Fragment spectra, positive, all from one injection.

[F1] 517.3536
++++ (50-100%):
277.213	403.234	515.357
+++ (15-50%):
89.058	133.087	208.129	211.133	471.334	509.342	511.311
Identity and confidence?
Tentative composition C28H51O8+. What was isolated is the M+2 isotope of that ion. Elutes at 836 s.

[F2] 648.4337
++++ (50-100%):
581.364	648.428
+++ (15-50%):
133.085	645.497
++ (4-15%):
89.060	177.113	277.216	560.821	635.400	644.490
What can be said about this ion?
Tentative composition C33H62NO11+. The call may need more than this one scan. Elutes at 836 s.

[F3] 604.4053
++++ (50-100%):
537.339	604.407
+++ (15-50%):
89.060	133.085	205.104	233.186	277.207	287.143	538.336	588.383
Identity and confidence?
Tentative composition C28H62NO10S+. The call may need more than this one scan. Elutes at 837 s.
Peak assignments: 89.060: C4H9O2+; 133.085: C6H13O3+; 537.339: C27H53O8S+; 538.336: C26H52NO8S+; 604.407: C28H62NO10S+ (precursor)

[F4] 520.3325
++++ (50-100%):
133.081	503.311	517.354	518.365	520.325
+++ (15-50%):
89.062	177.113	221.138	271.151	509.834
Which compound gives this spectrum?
Tentative composition C22H50NO12+. Elutes at 838 s.

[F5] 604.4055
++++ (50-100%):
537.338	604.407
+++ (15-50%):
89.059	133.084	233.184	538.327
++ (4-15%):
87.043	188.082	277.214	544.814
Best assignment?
Tentative composition C28H62NO10S+. The call may need more than this one scan. Elutes at 838 s.

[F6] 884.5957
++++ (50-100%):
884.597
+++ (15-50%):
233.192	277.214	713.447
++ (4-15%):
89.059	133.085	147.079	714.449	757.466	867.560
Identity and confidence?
Small ions: 89.059 C4H9O2+. No confident formula. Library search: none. Elutes at 840 s.

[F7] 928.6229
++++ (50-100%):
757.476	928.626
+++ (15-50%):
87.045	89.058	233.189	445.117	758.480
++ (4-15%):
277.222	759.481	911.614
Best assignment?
Small ions: 89.058 C4H9O2+, 87.045 C4H7O2+. No confident formula. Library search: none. Elutes at 840 s.

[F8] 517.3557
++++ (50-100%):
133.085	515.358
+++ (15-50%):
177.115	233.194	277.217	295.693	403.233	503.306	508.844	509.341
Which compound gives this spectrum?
Tentative composition C28H51O8+. What was isolated is the M+2 isotope of that ion. Elutes at 840 s.

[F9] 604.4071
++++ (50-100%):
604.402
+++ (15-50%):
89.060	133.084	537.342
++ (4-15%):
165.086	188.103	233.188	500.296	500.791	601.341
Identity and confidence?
Tentative composition C28H62NO10S+. The call may need more than this one scan. Elutes at 840 s.
Peak assignments: 89.060: C4H9O2+; 133.084: C6H13O3+; 233.188: C16H25O+; 537.342: C27H53O8S+; 604.402: C28H62NO10S+ (precursor)

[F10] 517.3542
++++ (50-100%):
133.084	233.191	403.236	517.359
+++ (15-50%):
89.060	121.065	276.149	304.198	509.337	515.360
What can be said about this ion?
Tentative composition C28H51O8+. What was isolated is the M+2 isotope of that ion. Elutes at 841 s.

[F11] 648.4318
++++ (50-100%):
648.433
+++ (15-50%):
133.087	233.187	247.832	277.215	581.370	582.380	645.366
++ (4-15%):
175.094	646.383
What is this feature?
Tentative composition C33H62NO11+. The call may need more than this one scan. Elutes at 841 s.
Peak assignments: 233.187: C16H25O+; 277.215: C18H29O2+; 581.370: C32H53O9+; 582.380: C28H56NO11+

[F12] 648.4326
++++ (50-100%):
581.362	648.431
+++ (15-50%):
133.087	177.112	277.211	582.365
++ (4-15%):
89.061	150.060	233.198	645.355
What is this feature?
Tentative composition C33H62NO11+. The call may need more than this one scan. Elutes at 842 s.

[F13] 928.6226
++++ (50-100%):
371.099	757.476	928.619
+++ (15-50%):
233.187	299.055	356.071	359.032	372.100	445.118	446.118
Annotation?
No confident formula. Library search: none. Elutes at 842 s.

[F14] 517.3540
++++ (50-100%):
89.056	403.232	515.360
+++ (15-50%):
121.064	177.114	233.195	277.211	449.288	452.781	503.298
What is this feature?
Tentative composition C28H51O8+. What was isolated is the M+2 isotope of that ion. Elutes at 842 s.

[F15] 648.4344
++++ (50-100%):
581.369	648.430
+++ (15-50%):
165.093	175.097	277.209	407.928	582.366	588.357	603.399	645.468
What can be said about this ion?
No confident formula. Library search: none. Elutes at 843 s.

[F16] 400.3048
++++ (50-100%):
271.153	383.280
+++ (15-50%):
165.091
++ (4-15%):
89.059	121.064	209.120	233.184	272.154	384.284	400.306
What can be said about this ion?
[M+NH4]+ of C22H38O5; best candidate, uncertain: Triton X-45(n=4), CC(C)(C)CC(C)(C)c1ccc(OCCOCCOCCOCCO)cc1. Elutes at 845 s.
Peak assignments: 121.064: C8H9O+; 165.091: C10H13O2+; 271.153: C14H23O5+; 383.280: C22H39O5+; 400.306: C22H42NO5+ (precursor)
Possible structures for C22H38O5 [M+NH4]+ (probability): Triton X-45(n=4), CC(C)(C)CC(C)(C)c1ccc(OCCOCCOCCOCCO)cc1: 0.67; CCCCCC(C)(C)c1ccc(OCCOCCOCCOCCO)cc1: 0.03; something else: 0.30

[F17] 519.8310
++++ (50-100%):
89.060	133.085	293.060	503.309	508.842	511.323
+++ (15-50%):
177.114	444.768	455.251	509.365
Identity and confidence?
Small ions: 89.060 C4H9O2+. No confident formula. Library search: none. Elutes at 845 s.

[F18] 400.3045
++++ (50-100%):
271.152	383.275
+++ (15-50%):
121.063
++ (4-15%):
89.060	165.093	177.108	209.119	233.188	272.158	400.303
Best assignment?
[M+NH4]+ of C22H38O5; best candidate, uncertain: Triton X-45(n=4), CC(C)(C)CC(C)(C)c1ccc(OCCOCCOCCOCCO)cc1. Likely class: Benzene and substituted derivatives. Elutes at 846 s.
Peak assignments: 121.063: C8H9O+; 271.152: C14H23O5+; 383.275: C22H39O5+; 400.303: C22H42NO5+ (precursor)
Possible structures for C22H38O5 [M+NH4]+ (probability): Triton X-45(n=4), CC(C)(C)CC(C)(C)c1ccc(OCCOCCOCCOCCO)cc1: 0.67; CCCCCC(C)(C)c1ccc(OCCOCCOCCOCCO)cc1: 0.03; something else: 0.30

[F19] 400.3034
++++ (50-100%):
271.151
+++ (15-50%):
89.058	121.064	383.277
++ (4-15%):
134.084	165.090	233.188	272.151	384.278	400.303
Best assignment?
[M+NH4]+ of C22H38O5; best candidate, uncertain: Triton X-45(n=4), CC(C)(C)CC(C)(C)c1ccc(OCCOCCOCCOCCO)cc1. Elutes at 848 s.
Peak assignments: 121.064: C8H9O+; 165.090: C10H13O2+; 271.151: C14H23O5+; 383.277: C22H39O5+; 400.303: C22H42NO5+ (precursor)
Possible structures for C22H38O5 [M+NH4]+ (probability): Triton X-45(n=4), CC(C)(C)CC(C)(C)c1ccc(OCCOCCOCCOCCO)cc1: 0.66; CCCCCC(C)(C)c1ccc(OCCOCCOCCOCCO)cc1: 0.03; something else: 0.31

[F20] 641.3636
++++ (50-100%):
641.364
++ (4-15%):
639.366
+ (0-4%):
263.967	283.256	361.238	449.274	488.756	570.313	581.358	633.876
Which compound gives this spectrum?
Composition C32H58KO10+; not identified further. This ion alone may not settle the call. Elutes at 849 s.

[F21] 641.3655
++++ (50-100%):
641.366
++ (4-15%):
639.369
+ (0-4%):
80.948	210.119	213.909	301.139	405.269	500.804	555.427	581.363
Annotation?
Composition C32H58KO10+; not identified further. This ion alone may not settle the call. Elutes at 850 s.

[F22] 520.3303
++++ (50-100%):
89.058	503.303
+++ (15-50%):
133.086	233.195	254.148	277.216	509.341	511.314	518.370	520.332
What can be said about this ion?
Tentative composition C22H50NO12+. This scan alone may not settle the call. Elutes at 850 s.

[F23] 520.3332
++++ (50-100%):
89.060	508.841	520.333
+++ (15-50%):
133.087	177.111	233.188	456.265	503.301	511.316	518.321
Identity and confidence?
Tentative composition C22H50NO12+. Elutes at 851 s.

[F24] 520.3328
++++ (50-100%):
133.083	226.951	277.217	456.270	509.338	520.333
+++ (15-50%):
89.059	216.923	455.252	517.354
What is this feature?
Tentative composition C22H50NO12+. Much of the strong signal is not assigned to this ion. Elutes at 853 s.

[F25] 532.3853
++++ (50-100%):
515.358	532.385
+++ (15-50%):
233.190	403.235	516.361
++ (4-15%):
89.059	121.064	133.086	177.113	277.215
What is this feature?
[M+NH4]+ of C28H50O8, probably CC(C)(C)CC(C)(C)c1ccc(OCCOCCOCCOCCOCCOCCOCCO)cc1. Likely class: Benzene and substituted derivatives. Elutes at 854 s.
Peak assignments: 121.064: C8H9O+; 233.190: C16H25O+ (piece *CCOc1ccc(C(C)(C)CC(C)(C)C)cc1); 277.215: C18H29O2+ (piece *CCOCCOc1ccc(C(C)(C)CC(C)(C)C)cc1); 403.235: C20H35O8+ (piece *c1ccc(OCCOCCOCCOCCOCCOCCOCCO)cc1); 515.358: C28H51O8+; 532.385: C28H54NO8+ (precursor)
Possible structures for C28H50O8 [M+NH4]+ (probability): CC(C)(C)CC(C)(C)c1ccc(OCCOCCOCCOCCOCCOCCOCCO)cc1: 0.76; CCCCCC(C)(C)c1ccc(OCCOCCOCCOCCOCCOCCOCCO)cc1: 0.04; something else: 0.20

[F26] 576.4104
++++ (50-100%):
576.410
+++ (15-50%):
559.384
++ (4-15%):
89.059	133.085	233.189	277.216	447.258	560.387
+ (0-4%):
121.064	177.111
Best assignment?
[M+NH4]+ of C30H54O9, probably Anapoe-X-114, CC(C)(C)CC(C)(C)c1ccc(OCCOCCOCCOCCOCCOCCOCCOCCO)cc1. Likely class: Benzene and substituted derivatives. Elutes at 855 s.
Peak assignments: 89.059: C4H9O2+ (piece *CCOCCO); 121.064: C8H9O+; 133.085: C6H13O3+ (piece *CCOCCOCCO); 177.111: C8H17O4+ (piece *CCOCCOCCOCCO); 233.189: C16H25O+ (piece *CCOc1ccc(C(C)(C)CC(C)(C)C)cc1); 277.216: C18H29O2+ (piece *CCOCCOc1ccc(C(C)(C)CC(C)(C)C)cc1); 447.258: C22H39O9+ (piece *c1ccc(OCCOCCOCCOCCOCCOCCOCCOCCO)cc1); 559.384: C30H55O9+; 576.410: C30H58NO9+ (precursor)
Possible structures for C30H54O9 [M+NH4]+ (probability): Anapoe-X-114, CC(C)(C)CC(C)(C)c1ccc(OCCOCCOCCOCCOCCOCCOCCOCCO)cc1: 0.75; CCCCCCCCc1ccc(OCCOCCOCCOCCOCCOCCOCCOCCO)cc1: 0.04; something else: 0.21

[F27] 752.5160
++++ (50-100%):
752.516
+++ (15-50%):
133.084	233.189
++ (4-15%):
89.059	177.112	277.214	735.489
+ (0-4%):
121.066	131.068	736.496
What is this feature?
Tentative composition C38H74NO13+. Elutes at 855 s.
Peak assignments: 89.059: C4H9O2+; 131.068: C6H11O3+; 133.084: C6H13O3+; 177.112: C8H17O4+; 233.189: C16H25O+; 277.214: C18H29O2+; 735.489: C38H71O13+
Possible structures for C38H70O13 [M+NH4]+ (probability): CC(C)(C)CC(C)(C)c1ccc(OCCOCCOCCOCCOCCOCCOCCOCCOCCOCCOCCOCCO)cc1: 0.23; CCCCCCCCc1ccc(OCCOCCOCCOCCOCCOCCOCCOCCOCCOCCOCCOCCO)cc1: 0.08; something else: 0.69

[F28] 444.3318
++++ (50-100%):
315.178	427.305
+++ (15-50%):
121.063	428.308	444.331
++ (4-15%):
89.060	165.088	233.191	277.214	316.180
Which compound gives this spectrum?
[M+NH4]+ of C24H42O6, probably CC(C)(C)CC(C)(C)c1ccc(OCCOCCOCCOCCOCCO)cc1. Likely class: Benzene and substituted derivatives. Elutes at 855 s.
Peak assignments: 121.063: C8H9O+; 233.191: C16H25O+ (piece *CCOc1ccc(C(C)(C)CC(C)(C)C)cc1); 315.178: C16H27O6+ (piece *c1ccc(OCCOCCOCCOCCOCCO)cc1); 427.305: C24H43O6+; 444.331: C24H46NO6+ (precursor)
Possible structures for C24H42O6 [M+NH4]+ (probability): CC(C)(C)CC(C)(C)c1ccc(OCCOCCOCCOCCOCCO)cc1: 0.75; CCCCCC(C)(C)c1ccc(OCCOCCOCCOCCOCCO)cc1: 0.05; something else: 0.20

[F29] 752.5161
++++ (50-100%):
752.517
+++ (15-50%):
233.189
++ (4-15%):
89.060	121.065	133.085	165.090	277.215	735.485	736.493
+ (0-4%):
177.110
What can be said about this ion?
Likely formula C38H70O13 ([M+NH4]+, ion C38H74NO13+). Elutes at 856 s.
Peak assignments: 89.060: C4H9O2+; 121.065: C8H9O+; 133.085: C6H13O3+; 165.090: C10H13O2+; 177.110: C8H17O4+; 233.189: C16H25O+; 277.215: C18H29O2+; 735.485: C38H71O13+; 752.517: C38H74NO13+ (precursor)
Possible structures for C38H70O13 [M+NH4]+ (probability): CC(C)(C)CC(C)(C)c1ccc(OCCOCCOCCOCCOCCOCCOCCOCCOCCOCCOCCOCCO)cc1: 0.51; CCCCCCCCc1ccc(OCCOCCOCCOCCOCCOCCOCCOCCOCCOCCOCCOCCO)cc1: 0.15; something else: 0.34

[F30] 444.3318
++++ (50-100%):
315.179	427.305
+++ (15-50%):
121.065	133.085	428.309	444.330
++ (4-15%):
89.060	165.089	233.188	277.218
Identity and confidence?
[M+NH4]+ of C24H42O6, probably CC(C)(C)CC(C)(C)c1ccc(OCCOCCOCCOCCOCCO)cc1. Likely class: Benzene and substituted derivatives. Elutes at 857 s.
Peak assignments: 121.065: C8H9O+; 165.089: C10H13O2+; 233.188: C16H25O+ (piece *CCOc1ccc(C(C)(C)CC(C)(C)C)cc1); 315.179: C16H27O6+ (piece *c1ccc(OCCOCCOCCOCCOCCO)cc1); 427.305: C24H43O6+; 444.330: C24H46NO6+ (precursor)
Possible structures for C24H42O6 [M+NH4]+ (probability): CC(C)(C)CC(C)(C)c1ccc(OCCOCCOCCOCCOCCO)cc1: 0.75; CCCCCC(C)(C)c1ccc(OCCOCCOCCOCCOCCO)cc1: 0.05; something else: 0.20

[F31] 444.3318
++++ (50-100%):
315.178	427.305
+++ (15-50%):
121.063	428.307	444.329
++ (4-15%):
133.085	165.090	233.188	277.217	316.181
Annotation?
[M+NH4]+ of C24H42O6, probably CC(C)(C)CC(C)(C)c1ccc(OCCOCCOCCOCCOCCO)cc1. Likely class: Benzene and substituted derivatives. Elutes at 858 s.
Peak assignments: 121.063: C8H9O+; 165.090: C10H13O2+; 233.188: C16H25O+ (piece *CCOc1ccc(C(C)(C)CC(C)(C)C)cc1); 315.178: C16H27O6+ (piece *c1ccc(OCCOCCOCCOCCOCCO)cc1); 427.305: C24H43O6+; 444.329: C24H46NO6+ (precursor)
Possible structures for C24H42O6 [M+NH4]+ (probability): CC(C)(C)CC(C)(C)c1ccc(OCCOCCOCCOCCOCCO)cc1: 0.75; CCCCCC(C)(C)c1ccc(OCCOCCOCCOCCOCCO)cc1: 0.05; something else: 0.20

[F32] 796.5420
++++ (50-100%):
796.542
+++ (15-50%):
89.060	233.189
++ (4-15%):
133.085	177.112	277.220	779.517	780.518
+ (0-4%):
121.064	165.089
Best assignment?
[M+NH4]+ of C40H74O14; a weak lead is Triton X-100.13, CC(C)(C)CC(C)(C)c1ccc(OCCOCCOCCOCCOCCOCCOCCOCCOCCOCCOCCOCCOCCO)cc1 or something close to it. Elutes at 859 s.
Peak assignments: 89.060: C4H9O2+; 121.064: C8H9O+; 133.085: C6H13O3+; 177.112: C8H17O4+; 233.189: C16H25O+; 779.517: C40H75O14+; 796.542: C40H78NO14+ (precursor)
Possible structures for C40H74O14 [M+NH4]+ (probability): Triton X-100.13, CC(C)(C)CC(C)(C)c1ccc(OCCOCCOCCOCCOCCOCCOCCOCCOCCOCCOCCOCCOCCO)cc1: 0.50; CCCCCCCCc1ccc(OCCOCCOCCOCCOCCOCCOCCOCCOCCOCCOCCOCCOCCO)cc1: 0.11; something else: 0.39

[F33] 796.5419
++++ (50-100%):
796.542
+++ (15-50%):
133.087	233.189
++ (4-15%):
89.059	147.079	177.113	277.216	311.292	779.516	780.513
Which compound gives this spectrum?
Tentative composition C40H78NO14+. Elutes at 861 s.
Peak assignments: 89.059: C4H9O2+; 133.087: C6H13O3+; 147.079: C10H11O+; 177.113: C8H17O4+; 233.189: C16H25O+; 277.216: C18H29O2+; 311.292: C20H39O2+; 779.516: C40H75O14+; 780.513: C39H74NO14+; 796.542: C40H78NO14+ (precursor)

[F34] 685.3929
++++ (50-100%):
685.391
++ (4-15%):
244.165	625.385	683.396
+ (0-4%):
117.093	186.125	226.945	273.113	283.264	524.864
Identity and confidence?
Composition C34H62KO11+; not identified further. This ion alone may not settle the call. Elutes at 861 s.

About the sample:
Species: Citrus sinensis
Instrument: maXis 4G
Material: leaf
Extract: ethanol (100%)
Study: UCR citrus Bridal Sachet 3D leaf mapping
